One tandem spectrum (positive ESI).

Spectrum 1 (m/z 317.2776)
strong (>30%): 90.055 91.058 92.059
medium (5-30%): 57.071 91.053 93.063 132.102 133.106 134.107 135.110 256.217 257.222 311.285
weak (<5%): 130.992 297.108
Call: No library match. No formula scored well. Small ions: 90.055 C3H8NO2+. RT 6.2 min.

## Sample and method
Organism: Homo sapiens
Mass spectrometer: Q Exactive
Study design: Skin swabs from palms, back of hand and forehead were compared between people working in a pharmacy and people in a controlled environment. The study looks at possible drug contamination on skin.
Run details: material: skin swab
Project: Pharm vs Control Skin study
